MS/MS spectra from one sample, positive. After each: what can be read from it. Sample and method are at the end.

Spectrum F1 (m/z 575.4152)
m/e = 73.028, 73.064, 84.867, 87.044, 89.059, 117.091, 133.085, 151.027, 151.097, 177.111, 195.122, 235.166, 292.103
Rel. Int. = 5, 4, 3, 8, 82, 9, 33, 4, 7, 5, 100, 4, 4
Tentative composition C29H60NaO9+. This ion alone may not settle the call. Retention 11.6 min.
Peak assignments: 73.028: C3H5O2+ | 73.064: C4H9O+ | 87.044: C4H7O2+ | 89.059: C4H9O2+ | 117.091: C6H13O2+ | 133.085: C6H13O3+ | 151.097: C6H15O4+ | 177.111: C8H17O4+ | 195.122: C8H19O5+

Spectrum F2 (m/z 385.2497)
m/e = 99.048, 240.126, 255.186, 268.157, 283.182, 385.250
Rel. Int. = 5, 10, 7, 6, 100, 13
Tentative composition C23H33N2O3+. Retention 10.1 min.

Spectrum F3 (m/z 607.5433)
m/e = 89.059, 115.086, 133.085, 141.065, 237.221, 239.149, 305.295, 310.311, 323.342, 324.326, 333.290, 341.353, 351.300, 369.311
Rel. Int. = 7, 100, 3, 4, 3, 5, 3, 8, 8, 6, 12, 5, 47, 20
Likely formula C37H70N2O4 ([M+H]+, ion C37H71N2O4+). Retention 11.7 min.
Structure candidates, most likely first: CCCCCCCCCCCCCCCC(=O)OC(CCCCCCCCCCCCC)CC(=O)NC1CCCNC1=O as [M+H]+ (in silico): 11% | CCCCCCCCCCCCCCCC(=O)OC(CCCCCCCCCCCCC)CC(=O)NC(CCCN)C(=O)O as [M+H-H2O]+: 4% | not listed: 85%
Peak assignments: 115.086: C5H11N2O+ | 310.311: C20H40NO+ | 323.342: C21H43N2+ | 324.326: C21H42NO+ | 333.290: C21H37N2O+ | 341.353: C21H45N2O+ | 351.300: C21H39N2O2+ | 369.311: C21H41N2O3+

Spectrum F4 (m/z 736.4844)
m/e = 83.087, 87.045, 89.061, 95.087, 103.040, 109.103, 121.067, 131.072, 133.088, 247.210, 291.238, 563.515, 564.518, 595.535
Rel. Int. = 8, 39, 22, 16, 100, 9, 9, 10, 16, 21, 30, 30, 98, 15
The ion is C37H70NO13+. This scan alone may not settle the call. Retention 10.5 min.

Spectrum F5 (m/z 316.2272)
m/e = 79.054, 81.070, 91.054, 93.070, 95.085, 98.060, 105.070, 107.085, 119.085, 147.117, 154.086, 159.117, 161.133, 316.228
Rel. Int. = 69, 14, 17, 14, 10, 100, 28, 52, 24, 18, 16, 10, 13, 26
Likely formula C20H29NO2 ([M+H]+, ion C20H30NO2+). Retention 10.1 min.
Peak assignments: 79.054: C6H7+ | 81.070: C6H9+ | 91.054: C7H7+ | 93.070: C7H9+ | 95.085: C7H11+ | 98.060: C5H8NO+ | 105.070: C8H9+ | 107.085: C8H11+ | 119.085: C9H11+ | 147.117: C11H15+ | 154.086: C8H12NO2+ | 159.117: C12H15+ | 161.133: C12H17+ | 316.228: C20H30NO2+ (precursor)

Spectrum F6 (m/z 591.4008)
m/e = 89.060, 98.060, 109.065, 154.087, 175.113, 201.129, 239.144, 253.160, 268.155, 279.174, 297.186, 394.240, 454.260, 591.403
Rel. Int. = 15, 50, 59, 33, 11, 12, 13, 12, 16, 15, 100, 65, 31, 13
Low-mass fragments fit 154.087 C8H12NO2+, 109.065 C7H9O+, 98.060 C5H8NO+, 89.060 C4H9O2+. Often a marker: 89.060 (polyethylene glycol unit); isomers are possible. Retention 10.3 min.

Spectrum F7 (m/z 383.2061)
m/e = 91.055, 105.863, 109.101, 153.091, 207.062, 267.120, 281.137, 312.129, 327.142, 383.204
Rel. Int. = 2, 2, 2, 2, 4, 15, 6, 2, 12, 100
[M+Na]+ of C18H32O7; best candidate, uncertain: Tributyl citrate, CCCCOC(=O)CC(O)(CC(=O)OCCCC)C(=O)OCCCC. Class: Carboxylic acids and derivatives. Retention 10.3 min.
Structure candidates for C18H32O7 [M+Na]+, most likely first: Tributyl citrate, CCCCOC(=O)CC(O)(CC(=O)OCCCC)C(=O)OCCCC: 66% | tris(2-methylpropyl) 2-hydroxypropane-1,2,3-tricarboxylate, CC(C)COC(=O)CC(O)(CC(=O)OCC(C)C)C(=O)OCC(C)C: 18% | not listed: 16%
Peak assignments: 91.055: C7H7+ | 109.101: C8H13+ | 153.091: C9H13O2+ | 207.062: C9H12NaO4+ | 267.120: C12H20NaO5+ | 327.142: C14H24NaO7+ | 383.204: C18H32NaO7+ (precursor)

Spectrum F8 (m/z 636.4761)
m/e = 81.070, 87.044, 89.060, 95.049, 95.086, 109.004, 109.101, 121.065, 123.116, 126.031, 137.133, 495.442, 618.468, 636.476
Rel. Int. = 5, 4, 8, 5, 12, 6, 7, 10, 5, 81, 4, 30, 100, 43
Tentative composition C37H67NO5P+. This ion alone may not settle the call. Retention 10.3 min.

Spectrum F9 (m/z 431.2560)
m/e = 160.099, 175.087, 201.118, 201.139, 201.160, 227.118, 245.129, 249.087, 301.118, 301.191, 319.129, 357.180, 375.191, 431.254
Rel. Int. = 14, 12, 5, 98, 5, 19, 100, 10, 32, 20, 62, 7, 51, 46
Candidate ion formulas, none certain: C24H35N2O5+ (score 0.20, explains 93%). Mass differences fit C4H8 to 375.191. Retention 10.9 min.

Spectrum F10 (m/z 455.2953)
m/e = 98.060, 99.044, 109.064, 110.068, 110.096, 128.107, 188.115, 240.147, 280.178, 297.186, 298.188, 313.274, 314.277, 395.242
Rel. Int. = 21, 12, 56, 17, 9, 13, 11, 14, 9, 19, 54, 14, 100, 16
Tentative composition C21H45NO7P+. What was isolated is the M+1 isotope of that ion. Retention 10.3 min.

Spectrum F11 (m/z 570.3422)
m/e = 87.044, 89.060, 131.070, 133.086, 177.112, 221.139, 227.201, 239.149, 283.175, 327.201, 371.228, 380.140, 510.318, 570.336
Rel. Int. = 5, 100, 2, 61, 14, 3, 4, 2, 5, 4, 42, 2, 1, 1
Candidate ion formulas, none certain: C26H53NO10P+ (score 0.35, explains 97%). Low-mass fragments fit 133.086 C6H13O3+, 89.060 C4H9O2+, 87.044 C4H7O2+. Often a marker: 133.086 (polyethylene glycol unit), 89.060 (polyethylene glycol unit); isomers are possible. Retention 10.5 min.

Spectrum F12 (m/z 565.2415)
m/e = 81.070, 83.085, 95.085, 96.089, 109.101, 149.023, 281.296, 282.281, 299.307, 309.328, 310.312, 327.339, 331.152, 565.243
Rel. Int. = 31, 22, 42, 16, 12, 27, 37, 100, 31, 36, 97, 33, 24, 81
Low-mass fragments fit 109.101 C8H13+, 95.085 C7H11+, 83.085 C6H11+, 81.070 C6H9+. Retention 10.3 min.

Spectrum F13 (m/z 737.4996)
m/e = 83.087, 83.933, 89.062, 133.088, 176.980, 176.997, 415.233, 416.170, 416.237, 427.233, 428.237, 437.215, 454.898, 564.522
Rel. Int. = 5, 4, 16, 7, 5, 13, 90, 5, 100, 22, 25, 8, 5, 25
Tentative composition C36H74NaO13+. This ion alone may not settle the call. Retention 11.7 min.

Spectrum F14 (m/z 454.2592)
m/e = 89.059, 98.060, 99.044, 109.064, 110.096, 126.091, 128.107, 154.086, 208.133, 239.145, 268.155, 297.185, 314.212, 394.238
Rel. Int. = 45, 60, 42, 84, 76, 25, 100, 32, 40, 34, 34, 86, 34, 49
[M+H-2H2O]+ of C27H39NO7; a weak lead is C=C1CC2(CO2)C(O)C(C=CC(C)=CCC2OC(C)C(NC(=O)C=CC(C)OC(C)=O)CC2C)O1 or something close to it. Retention 10.9 min.
Structure candidates for C27H39NO7 [M+H-2H2O]+, most likely first: C=C1CC2(CO2)C(O)C(C=CC(C)=CCC2OC(C)C(NC(=O)C=CC(C)OC(C)=O)CC2C)O1: 32% | not listed: 68%
Peak assignments: 98.060: C5H8NO+ | 99.044: C5H7O2+ | 109.064: C7H9O+ | 110.096: C7H12N+ | 126.091: C7H12NO+ | 128.107: C7H14NO+ | 154.086: C8H12NO2+ | 208.133: C12H18NO2+ | 268.155: C14H22NO4+ | 297.185: C20H25O2+ | 314.212: C20H28NO2+ | 394.238: C25H32NO3+

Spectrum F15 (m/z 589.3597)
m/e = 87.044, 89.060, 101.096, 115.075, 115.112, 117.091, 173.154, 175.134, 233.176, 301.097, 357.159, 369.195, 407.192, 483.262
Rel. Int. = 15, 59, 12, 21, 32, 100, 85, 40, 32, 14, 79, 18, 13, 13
Candidate ion formulas, none certain: C31H49N4O7+ (score 0.12, explains 92%). Low-mass fragments fit 173.154 C10H21O2+, 117.091 C6H13O2+, 115.112 C7H15O+, 115.075 C6H11O2+, 101.096 C6H13O+, 89.060 C4H9O2+, 87.044 C4H7O2+. Often a marker: 89.060 (polyethylene glycol unit); isomers are possible. Retention 11.1 min.

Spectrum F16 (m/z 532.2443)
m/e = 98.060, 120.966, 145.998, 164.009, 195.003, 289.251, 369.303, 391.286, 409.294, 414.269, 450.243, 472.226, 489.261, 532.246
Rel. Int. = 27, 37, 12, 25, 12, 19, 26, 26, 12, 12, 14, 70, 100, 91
Low-mass fragments fit 98.060 C5H8NO+. Retention 10.1 min.

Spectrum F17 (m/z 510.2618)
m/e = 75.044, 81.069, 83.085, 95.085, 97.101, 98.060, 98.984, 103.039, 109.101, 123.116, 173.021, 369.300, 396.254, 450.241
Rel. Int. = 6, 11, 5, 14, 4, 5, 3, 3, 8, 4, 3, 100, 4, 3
Candidate ion formulas, none certain: C26H41NO7P+ (score 0.44, explains 100%). Low-mass fragments fit 109.101 C8H13+, 95.085 C7H11+, 81.069 C6H9+, 75.044 C3H7O2+. Retention 10.1 min.

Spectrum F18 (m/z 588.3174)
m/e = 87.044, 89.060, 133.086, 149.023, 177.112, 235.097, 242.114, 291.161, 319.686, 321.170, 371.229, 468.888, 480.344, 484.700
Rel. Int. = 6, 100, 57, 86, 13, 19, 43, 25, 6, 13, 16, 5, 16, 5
Candidate ion formulas, none certain: C30H47NNaO9+ (score 0.09, explains 87%). Low-mass fragments fit 133.086 C6H13O3+, 89.060 C4H9O2+, 87.044 C4H7O2+. Often a marker: 133.086 (polyethylene glycol unit), 89.060 (polyethylene glycol unit); isomers are possible. Retention 10.3 min.

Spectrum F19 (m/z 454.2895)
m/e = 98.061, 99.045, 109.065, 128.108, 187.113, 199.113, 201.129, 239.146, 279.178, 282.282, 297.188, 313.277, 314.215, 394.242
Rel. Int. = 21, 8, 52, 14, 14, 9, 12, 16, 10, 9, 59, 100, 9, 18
Low-mass fragments fit 109.065 C7H9O+, 99.045 C5H7O2+, 98.061 C5H8NO+. Retention 10.3 min.

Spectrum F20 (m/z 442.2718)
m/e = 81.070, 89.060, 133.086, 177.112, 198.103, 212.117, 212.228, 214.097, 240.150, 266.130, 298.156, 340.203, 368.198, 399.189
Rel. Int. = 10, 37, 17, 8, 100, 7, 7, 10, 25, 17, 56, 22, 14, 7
Candidate ion formulas, none certain: C23H41NO5P+ (score 0.57, explains 79%). If right, neutral C23H40NO5P, [M+H]+. If C23H41NO5P+: peaks explained: 368.198 C19H31NO4P+, 340.203 C18H31NO3P+, 298.156 C15H25NO3P+, 81.070 C6H9+. Retention 10.4 min.

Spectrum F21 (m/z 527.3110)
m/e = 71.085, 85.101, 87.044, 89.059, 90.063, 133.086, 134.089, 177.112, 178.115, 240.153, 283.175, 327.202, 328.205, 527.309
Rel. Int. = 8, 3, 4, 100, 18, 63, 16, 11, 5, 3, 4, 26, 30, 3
Low-mass fragments fit 89.059 C4H9O2+, 71.085 C5H11+. Often a marker: 89.059 (polyethylene glycol unit); isomers are possible. Retention 10.9 min.

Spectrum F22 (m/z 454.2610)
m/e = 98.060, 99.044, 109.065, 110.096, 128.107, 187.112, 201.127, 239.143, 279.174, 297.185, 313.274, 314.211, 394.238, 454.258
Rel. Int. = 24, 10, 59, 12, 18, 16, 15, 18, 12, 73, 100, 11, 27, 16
Mass differences fit C2H4O2 to 394.238. Low-mass fragments fit 128.107 C7H14NO+, 110.096 C7H12N+, 109.065 C7H9O+, 99.044 C5H7O2+, 98.060 C5H8NO+. Retention 10.3 min.

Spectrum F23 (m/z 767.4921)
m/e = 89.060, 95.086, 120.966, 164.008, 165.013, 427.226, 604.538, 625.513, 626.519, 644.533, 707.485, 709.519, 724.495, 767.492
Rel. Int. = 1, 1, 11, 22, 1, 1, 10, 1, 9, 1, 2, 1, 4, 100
Tentative composition C37H76KO13+. This ion alone may not settle the call. Retention 11.0 min.

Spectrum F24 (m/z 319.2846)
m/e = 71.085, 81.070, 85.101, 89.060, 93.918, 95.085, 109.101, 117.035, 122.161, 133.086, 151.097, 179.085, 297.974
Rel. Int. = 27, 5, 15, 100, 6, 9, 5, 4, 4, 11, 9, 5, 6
[M+H]+ of C18H38O4; a weak lead is Triethylene Glycol Monododecyl Ether, CCCCCCCCCCCCOCCOCCOCCO or something close to it. Retention 11.0 min.
Structure candidates for C18H38O4 [M+H]+, most likely first: Triethylene Glycol Monododecyl Ether, CCCCCCCCCCCCOCCOCCOCCO: 59% | not listed: 41%
Peak assignments: 71.085: C5H11+ | 81.070: C6H9+ | 85.101: C6H13+ | 95.085: C7H11+ | 109.101: C8H13+ | 151.097: C6H15O4+

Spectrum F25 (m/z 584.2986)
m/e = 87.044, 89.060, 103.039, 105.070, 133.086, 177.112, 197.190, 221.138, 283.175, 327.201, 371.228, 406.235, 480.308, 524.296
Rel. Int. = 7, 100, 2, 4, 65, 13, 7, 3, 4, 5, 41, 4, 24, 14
Candidate ion formulas, none certain: C29H47NO9P+ (score 0.62, explains 98%). If C29H47NO9P+: assigned ions: 406.235 C19H37NO6P+, 197.190 C13H25O+, 177.112 C8H17O4+, 133.086 C6H13O3+, 89.060 C4H9O2+, 87.044 C4H7O2+. Retention 10.3 min.

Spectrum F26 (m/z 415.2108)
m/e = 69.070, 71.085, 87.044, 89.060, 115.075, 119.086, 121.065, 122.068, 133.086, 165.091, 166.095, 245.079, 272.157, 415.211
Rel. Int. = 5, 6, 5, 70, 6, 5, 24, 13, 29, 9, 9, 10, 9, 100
Low-mass fragments fit 133.086 C6H13O3+, 121.065 C8H9O+, 119.086 C9H11+, 115.075 C6H11O2+, 89.060 C4H9O2+, 87.044 C4H7O2+, 71.085 C5H11+, 69.070 C5H9+. Often a marker: 133.086 (polyethylene glycol unit), 89.060 (polyethylene glycol unit); isomers are possible. Retention 10.7 min.

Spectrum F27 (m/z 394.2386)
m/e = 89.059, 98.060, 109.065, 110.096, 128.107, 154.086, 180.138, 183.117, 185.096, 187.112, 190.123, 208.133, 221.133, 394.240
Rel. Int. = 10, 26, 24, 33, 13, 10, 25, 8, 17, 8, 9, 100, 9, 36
Candidate ion formulas, none certain: C25H32NO3+ (score 0.90, explains 100%). If C25H32NO3+: assigned ions: 221.133 C17H17+, 208.133 C12H18NO2+, 190.123 C12H16NO+, 187.112 C13H15O+, 185.096 C13H13O+, 183.117 C14H15+, 180.138 C11H18NO+, 154.086 C8H12NO2+, 128.107 C7H14NO+, 110.096 C7H12N+, 109.065 C7H9O+, 98.060 C5H8NO+. Retention 10.3 min.

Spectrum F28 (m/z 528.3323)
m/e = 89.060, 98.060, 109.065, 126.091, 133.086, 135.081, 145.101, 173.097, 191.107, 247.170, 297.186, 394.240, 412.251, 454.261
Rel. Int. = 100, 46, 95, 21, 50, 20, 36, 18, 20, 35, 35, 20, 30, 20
Low-mass fragments fit 145.101 C11H13+, 135.081 C9H11O+, 133.086 C6H13O3+, 126.091 C7H12NO+, 109.065 C7H9O+, 98.060 C5H8NO+, 89.060 C4H9O2+. Often a marker: 133.086 (polyethylene glycol unit), 89.060 (polyethylene glycol unit); isomers are possible. Retention 10.3 min.

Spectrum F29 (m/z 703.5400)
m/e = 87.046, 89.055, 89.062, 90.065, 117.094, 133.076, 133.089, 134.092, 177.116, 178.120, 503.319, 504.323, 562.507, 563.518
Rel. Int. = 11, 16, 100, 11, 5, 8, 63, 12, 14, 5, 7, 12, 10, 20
Tentative composition C35H76NO12+. What was isolated is the M+1 isotope of that ion. Retention 10.9 min.

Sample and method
Source: Burkholderia
MS platform: Orbitrap ID-X
Sample metadata: extract: butanol; method: Orbitrap ID-X LC-MS/MS; medium: M9
Project: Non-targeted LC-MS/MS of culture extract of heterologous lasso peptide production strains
